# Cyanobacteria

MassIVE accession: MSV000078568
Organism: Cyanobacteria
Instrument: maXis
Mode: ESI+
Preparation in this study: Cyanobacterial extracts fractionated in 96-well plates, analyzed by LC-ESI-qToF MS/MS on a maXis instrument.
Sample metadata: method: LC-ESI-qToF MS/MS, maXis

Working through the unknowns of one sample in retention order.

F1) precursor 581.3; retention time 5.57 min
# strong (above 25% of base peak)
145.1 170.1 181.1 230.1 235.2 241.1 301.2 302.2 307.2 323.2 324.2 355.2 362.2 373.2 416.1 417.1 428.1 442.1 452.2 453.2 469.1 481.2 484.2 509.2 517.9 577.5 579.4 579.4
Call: Ion formula probably C33H45N2O7+. This ion alone may not settle the call.

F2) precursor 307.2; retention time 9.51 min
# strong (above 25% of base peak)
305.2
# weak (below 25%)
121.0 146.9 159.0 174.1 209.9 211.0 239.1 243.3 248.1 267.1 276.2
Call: Ion formula probably C20H28NaO+. This ion alone may not settle the call.

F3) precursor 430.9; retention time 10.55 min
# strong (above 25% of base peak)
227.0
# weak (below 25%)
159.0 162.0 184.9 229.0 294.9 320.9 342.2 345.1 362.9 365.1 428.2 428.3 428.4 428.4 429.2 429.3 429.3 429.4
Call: Reads as inorganic or metal-containing ion. This scan alone may not settle the call.

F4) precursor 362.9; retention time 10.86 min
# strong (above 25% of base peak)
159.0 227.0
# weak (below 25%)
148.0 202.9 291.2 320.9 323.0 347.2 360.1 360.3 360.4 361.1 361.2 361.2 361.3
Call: Reads as inorganic or metal-containing ion.

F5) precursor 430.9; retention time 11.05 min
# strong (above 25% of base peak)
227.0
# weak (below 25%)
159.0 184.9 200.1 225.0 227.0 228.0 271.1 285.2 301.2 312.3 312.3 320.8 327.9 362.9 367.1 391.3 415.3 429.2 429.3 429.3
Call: Reads as inorganic or metal-containing ion.

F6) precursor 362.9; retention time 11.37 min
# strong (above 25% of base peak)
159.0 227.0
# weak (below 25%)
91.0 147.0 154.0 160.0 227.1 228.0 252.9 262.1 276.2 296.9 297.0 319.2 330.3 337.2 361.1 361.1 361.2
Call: Reads as inorganic or metal-containing ion. This scan alone may not settle the call.

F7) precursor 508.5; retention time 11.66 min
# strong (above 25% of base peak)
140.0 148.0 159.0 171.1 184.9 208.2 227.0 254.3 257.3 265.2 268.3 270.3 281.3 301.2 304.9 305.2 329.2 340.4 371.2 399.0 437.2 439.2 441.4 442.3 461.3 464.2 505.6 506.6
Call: Ion formula probably C34H70NO+. This scan alone may not settle the call.

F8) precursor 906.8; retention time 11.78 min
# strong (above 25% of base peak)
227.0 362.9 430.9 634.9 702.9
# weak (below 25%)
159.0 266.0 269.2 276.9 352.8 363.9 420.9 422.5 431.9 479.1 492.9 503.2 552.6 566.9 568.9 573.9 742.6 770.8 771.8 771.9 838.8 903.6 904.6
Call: Ion formula probably C58H100NO6+.
